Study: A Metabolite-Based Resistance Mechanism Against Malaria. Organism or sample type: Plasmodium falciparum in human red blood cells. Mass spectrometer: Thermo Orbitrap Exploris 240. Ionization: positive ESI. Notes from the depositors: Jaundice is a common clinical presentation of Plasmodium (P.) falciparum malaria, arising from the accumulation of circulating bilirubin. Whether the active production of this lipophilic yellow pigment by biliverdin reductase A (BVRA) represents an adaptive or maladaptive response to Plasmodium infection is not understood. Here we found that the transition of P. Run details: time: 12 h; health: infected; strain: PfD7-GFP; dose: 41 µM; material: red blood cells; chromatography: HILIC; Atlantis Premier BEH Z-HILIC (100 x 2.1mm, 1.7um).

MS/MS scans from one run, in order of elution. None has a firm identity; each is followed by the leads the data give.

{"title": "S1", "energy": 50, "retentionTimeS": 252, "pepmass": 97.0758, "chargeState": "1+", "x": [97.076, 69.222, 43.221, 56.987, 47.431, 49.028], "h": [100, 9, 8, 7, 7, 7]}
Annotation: The ion is C5H9N2+. This scan alone may not settle the call.

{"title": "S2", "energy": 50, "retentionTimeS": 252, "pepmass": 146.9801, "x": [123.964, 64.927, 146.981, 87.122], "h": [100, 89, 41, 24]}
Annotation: Reads as inorganic or metal-containing ion. This scan alone may not settle the call. Confidence 0.78.

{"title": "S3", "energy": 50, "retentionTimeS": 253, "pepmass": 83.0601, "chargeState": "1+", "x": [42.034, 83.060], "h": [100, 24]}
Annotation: The ion is C4H7N2+. This scan alone may not settle the call. Confidence 0.98.
Peak formulas, by exact mass: m/z 42.034 C2H4N+ loss of C2H3N | m/z 83.060 precursor

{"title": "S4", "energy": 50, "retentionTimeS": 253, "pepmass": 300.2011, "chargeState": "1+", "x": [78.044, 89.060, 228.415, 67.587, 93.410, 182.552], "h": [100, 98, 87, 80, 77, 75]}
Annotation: Tentative composition C12H30NO7+. This scan alone may not settle the call. Much of the strong signal is not assigned to this ion.

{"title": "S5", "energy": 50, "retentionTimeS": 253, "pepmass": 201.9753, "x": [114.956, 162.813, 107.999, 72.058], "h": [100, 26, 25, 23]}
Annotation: Reads as inorganic or metal-containing ion. Confidence 0.65.

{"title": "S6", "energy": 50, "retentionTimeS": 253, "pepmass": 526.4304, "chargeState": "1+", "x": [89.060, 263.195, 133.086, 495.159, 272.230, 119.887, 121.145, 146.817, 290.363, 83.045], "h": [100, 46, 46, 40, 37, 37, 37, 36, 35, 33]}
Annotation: Tentative composition C27H60NO8+. This scan alone may not settle the call. Much of the strong signal is not assigned to this ion.

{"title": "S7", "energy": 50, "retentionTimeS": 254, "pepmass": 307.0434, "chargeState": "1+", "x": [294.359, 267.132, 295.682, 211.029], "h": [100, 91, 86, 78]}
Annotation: The ion is C10H12KN4O5+. Another ion of the same compound would help confirm this. Much of the strong signal is not assigned to this ion.

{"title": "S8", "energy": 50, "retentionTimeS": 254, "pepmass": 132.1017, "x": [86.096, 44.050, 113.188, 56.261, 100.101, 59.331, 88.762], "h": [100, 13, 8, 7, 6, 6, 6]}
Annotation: Likely formula C6H13NO2 ([M+H]+, ion C6H14NO2+). Class: Carboxylic acids and derivatives. Confidence 0.84.
Peak formulas, by exact mass: m/z 44.050 C2H6N+ loss of C4H8O2 | m/z 86.096 C5H12N+ loss of CH2O2
Structure candidates for C6H13NO2 [M+H]+, most likely first: Isoleucine, CCC(C)C(N)C(=O)O (30%) | Leucine, CC(C)CC(N)C(=O)O (5%) | something else (65%)

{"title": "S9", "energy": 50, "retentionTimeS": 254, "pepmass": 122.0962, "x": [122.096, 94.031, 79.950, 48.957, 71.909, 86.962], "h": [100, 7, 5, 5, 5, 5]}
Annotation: Tentative composition C8H12N+.

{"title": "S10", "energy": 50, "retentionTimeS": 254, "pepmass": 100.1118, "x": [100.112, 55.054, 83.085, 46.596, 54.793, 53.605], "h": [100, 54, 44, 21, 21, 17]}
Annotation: The ion is C6H14N+. Confidence 1.00.
Peak formulas, by exact mass: m/z 55.054 C4H7+ loss of C2H7N | m/z 83.085 C6H11+ loss of NH3 | m/z 100.112 precursor

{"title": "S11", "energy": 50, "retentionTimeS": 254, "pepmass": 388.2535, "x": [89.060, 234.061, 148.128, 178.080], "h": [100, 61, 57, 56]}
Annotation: [M+NH4]+ of C16H34O9, probably Octaethylene glycol, OCCOCCOCCOCCOCCOCCOCCOCCO. Much of the strong signal is not assigned to this ion. The spectrum may be mixed.

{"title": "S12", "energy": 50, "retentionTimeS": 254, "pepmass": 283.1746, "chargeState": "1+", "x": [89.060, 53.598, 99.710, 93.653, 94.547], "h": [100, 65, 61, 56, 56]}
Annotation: The ion is C12H27O7+. This scan alone may not settle the call. Much of the strong signal is not assigned to this ion.

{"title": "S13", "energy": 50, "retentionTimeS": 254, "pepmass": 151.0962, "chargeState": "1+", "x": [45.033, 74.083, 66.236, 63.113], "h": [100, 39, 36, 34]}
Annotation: The ion is C6H15O4+. This scan alone may not settle the call.

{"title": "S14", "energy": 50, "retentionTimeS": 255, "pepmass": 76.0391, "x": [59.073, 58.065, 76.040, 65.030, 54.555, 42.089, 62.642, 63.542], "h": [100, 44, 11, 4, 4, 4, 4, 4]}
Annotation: Tentative composition C2H6NO2+. Much of the strong signal is not assigned to this ion. The spectrum may be mixed.

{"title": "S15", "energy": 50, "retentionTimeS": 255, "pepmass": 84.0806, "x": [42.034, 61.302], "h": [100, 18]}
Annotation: The ion is C5H10N+. This scan alone may not settle the call. Confidence 0.97.
Peak formulas, by exact mass: m/z 42.034 C2H4N+ loss of C3H6

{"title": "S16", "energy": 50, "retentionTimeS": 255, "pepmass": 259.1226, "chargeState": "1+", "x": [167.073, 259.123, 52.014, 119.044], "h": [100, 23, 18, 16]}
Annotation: Tentative composition C18H15N2+. Confidence 0.80.
Peak formulas, by exact mass: m/z 167.073 C12H9N+• | m/z 259.123 precursor
Structure candidates for C18H14N2 [M+H]+, most likely first: 2-(9H-carbazol-4-yl)aniline, Nc1ccccc1-c1cccc2[nH]c3ccccc3c12 (7%) | 4-carbazol-9-ylaniline, Nc1ccc(-n2c3ccccc3c3ccccc32)cc1 (3%) | something else (90%)

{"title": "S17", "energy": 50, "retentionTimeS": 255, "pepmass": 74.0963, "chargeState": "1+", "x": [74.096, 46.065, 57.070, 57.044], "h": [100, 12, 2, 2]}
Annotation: The ion is C4H12N+. Class: Organonitrogen compounds. May be an in-source fragment. Confidence 1.00.
Peak formulas, by exact mass: m/z 46.065 C2H8N+ loss of C2H4 | m/z 57.070 C4H9+ loss of NH3 | m/z 74.096 precursor

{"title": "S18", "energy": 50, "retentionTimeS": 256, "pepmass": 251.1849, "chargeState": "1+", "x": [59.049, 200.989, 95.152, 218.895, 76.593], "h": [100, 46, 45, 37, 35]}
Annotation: Tentative composition C12H27O5+. Much of the strong signal is not assigned to this ion.

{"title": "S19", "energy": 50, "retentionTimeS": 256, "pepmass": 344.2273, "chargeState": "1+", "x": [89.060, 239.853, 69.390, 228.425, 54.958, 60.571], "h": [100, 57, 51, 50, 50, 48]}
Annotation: Tentatively heptaethylene glycol, OCCOCCOCCOCCOCCOCCOCCO (C14H30O8, [M+NH4]+). Much of the strong signal is not assigned to this ion.

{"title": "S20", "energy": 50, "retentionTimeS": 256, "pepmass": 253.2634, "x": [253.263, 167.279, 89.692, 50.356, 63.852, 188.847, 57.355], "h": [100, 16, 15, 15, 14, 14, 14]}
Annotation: Tentative composition C16H33N2+. This scan alone may not settle the call.

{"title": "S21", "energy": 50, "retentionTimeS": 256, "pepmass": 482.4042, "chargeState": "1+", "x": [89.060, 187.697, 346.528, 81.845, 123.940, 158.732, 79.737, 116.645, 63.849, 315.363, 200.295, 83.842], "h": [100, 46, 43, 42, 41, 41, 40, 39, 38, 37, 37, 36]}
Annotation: Tentative composition C25H56NO7+. This scan alone may not settle the call. Much of the strong signal is not assigned to this ion.

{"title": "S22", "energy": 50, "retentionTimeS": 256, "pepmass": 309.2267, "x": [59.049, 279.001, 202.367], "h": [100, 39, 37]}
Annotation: Tentatively PPG (5), CC(O)COC(C)COC(C)COC(C)COC(C)CO (C15H32O6, [M+H]+). Class: Organooxygen compounds. This scan alone may not settle the call. Confidence 0.63.
Peak formulas, by exact mass: m/z 59.049 C3H7O+
Structure candidates for C15H32O6 [M+H]+, most likely first: PPG (5), CC(O)COC(C)COC(C)COC(C)COC(C)CO (63%) | CC(O)COC(C)COCC(C)OCC(C)OCC(C)O (17%) | CC(O)COCC(C)OC(C)COCC(C)OC(C)CO (3%) | something else (17%)

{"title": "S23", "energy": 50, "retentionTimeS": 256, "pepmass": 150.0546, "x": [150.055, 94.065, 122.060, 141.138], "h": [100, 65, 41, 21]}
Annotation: Likely formula C8H7NO2 ([M+H]+, ion C8H8NO2+). Confidence 0.77.
Peak formulas, by exact mass: m/z 94.065 C6H8N+ loss of C2O2 | m/z 122.060 C7H8NO+ loss of CO | m/z 150.055 precursor

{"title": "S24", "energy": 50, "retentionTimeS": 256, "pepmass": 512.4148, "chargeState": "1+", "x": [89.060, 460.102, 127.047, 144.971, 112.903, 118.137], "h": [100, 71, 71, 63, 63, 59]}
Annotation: The ion is C26H58NO8+. This scan alone may not settle the call. Much of the strong signal is not assigned to this ion.

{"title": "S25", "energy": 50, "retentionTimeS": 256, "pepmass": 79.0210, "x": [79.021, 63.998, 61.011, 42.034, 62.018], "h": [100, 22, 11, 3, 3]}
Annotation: [M+H]+ of C2H6OS, probably Dimethyl sulfoxide, C[S+](C)[O-]. Confidence 0.90.
Peak formulas, by exact mass: m/z 61.011 C2H5S+ loss of H2O | m/z 79.021 precursor
Structure candidates for C2H6OS [M+H]+, most likely first: Dimethyl sulfoxide, C[S+](C)[O-] (90%) | something else (10%)

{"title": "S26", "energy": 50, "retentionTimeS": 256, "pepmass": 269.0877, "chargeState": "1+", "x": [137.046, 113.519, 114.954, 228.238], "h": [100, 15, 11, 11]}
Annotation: Likely formula C10H12N4O5 ([M+H]+, ion C10H13N4O5+). Confidence 0.76.
Peak formulas, by exact mass: m/z 137.046 C5H5N4O+ loss of C5H8O4
Structure candidates for C10H12N4O5 [M+H]+, most likely first: Inosine, O=c1nc[nH]c2c1ncn2C1OC(CO)C(O)C1O (37%) | Allopurinol riboside, OCC1OC(n2ncc3c(O)ncnc32)C(O)C1O (8%) | O=c1ncn(C2OC(CO)C(O)C2O)c2nc[nH]c12 (3%) | something else (52%)

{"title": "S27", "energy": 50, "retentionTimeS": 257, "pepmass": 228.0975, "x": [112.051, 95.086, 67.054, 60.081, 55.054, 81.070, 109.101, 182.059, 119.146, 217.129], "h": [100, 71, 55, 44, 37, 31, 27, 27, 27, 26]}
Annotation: Tentatively Deoxycytidine, N=c1ccn(C2CC(O)C(CO)O2)c(O)n1 (C9H13N3O4, [M+H]+). Confidence 0.63. The spectrum may be mixed.
Peak formulas, by exact mass: m/z 55.054 C4H7+ loss of C5H7N3O4 | m/z 60.081 C3H10N+ loss of C6H4N2O4 | m/z 67.054 C5H7+ loss of C4H7N3O4 | m/z 81.070 C6H9+ loss of C3H5N3O4 | m/z 95.086 C7H11+ loss of C2H3N3O4 | m/z 109.101 C8H13+ loss of CHN3O4 | m/z 112.051 C4H6N3O+ loss of C5H8O3
Structure candidates for C9H13N3O4 [M+H]+, most likely first: Deoxycytidine, N=c1ccn(C2CC(O)C(CO)O2)c(O)n1 (63%) | something else (37%)

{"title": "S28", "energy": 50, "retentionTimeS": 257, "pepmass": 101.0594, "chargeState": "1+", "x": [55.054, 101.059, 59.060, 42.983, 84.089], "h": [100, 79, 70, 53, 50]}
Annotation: Likely formula C5H8O2 ([M+H]+, ion C5H9O2+).

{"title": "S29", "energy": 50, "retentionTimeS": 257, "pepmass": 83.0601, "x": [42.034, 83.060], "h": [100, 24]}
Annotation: The ion is C4H7N2+. This scan alone may not settle the call. Confidence 0.97.
Peak formulas, by exact mass: m/z 42.034 C2H4N+ loss of C2H3N | m/z 83.060 precursor
